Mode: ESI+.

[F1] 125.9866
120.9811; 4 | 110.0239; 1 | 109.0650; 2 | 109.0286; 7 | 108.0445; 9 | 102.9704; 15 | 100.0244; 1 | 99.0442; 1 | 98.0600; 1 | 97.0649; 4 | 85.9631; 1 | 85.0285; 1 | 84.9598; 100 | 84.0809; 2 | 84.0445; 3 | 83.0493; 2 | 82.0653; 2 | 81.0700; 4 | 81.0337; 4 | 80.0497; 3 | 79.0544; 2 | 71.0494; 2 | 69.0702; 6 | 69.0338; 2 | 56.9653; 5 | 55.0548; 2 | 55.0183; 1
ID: Probably not a sample metabolite as such: calcium adduct ion, CaC3H4NO2+. It comes off at 117 s.

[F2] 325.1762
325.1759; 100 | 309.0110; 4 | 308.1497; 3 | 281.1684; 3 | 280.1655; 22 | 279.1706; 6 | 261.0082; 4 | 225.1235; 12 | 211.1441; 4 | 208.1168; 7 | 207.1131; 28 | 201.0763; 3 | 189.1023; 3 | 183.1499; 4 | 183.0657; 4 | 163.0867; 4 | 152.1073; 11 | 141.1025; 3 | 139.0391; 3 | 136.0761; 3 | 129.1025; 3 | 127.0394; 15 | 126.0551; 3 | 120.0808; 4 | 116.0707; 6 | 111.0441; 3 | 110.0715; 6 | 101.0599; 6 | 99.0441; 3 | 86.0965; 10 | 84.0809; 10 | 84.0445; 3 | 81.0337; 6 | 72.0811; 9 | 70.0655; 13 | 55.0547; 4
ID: Tentative composition C16H25N2O5+. A better scan would help confirm this. It comes off at 117 s.
Annotated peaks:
  325.1759: C16H25N2O5+ (precursor)
  308.1497: C16H22NO5+
  279.1706: C15H23N2O3+
  225.1235: C11H17N2O3+
  211.1441: C11H19N2O2+
  207.1131: C11H15N2O2+
  201.0763: C9H13O5+
  189.1023: C11H13N2O+
  183.1499: C10H19N2O+
  183.0657: C9H11O4+
  163.0867: C9H11N2O+
  152.1073: C9H14NO+
  141.1025: C7H13N2O+
  139.0391: C7H7O3+
  136.0761: C8H10NO+
  129.1025: C6H13N2O+
  127.0394: C6H7O3+
  126.0551: C6H8NO2+
  120.0808: C8H10N+
  116.0707: C5H10NO2+
  111.0441: C6H7O2+
  101.0599: C5H9O2+
  99.0441: C5H7O2+
  86.0965: C5H12N+
  84.0809: C5H10N+
  84.0445: C4H6NO+
  81.0337: C5H5O+
  72.0811: C4H10N+
  70.0655: C4H8N+
  55.0547: C4H7+

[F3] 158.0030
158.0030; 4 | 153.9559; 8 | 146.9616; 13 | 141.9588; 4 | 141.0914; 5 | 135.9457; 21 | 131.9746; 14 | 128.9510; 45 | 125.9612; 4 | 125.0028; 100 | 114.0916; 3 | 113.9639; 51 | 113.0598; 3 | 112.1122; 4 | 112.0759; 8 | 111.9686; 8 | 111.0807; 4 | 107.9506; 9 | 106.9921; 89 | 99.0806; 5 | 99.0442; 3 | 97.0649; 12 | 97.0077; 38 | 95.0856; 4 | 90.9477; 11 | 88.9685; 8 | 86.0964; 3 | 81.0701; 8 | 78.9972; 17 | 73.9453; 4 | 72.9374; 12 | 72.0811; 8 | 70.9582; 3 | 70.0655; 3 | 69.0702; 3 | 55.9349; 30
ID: Probably not a sample metabolite as such: iron adduct ion, FeC5H10O2+. It comes off at 118 s.
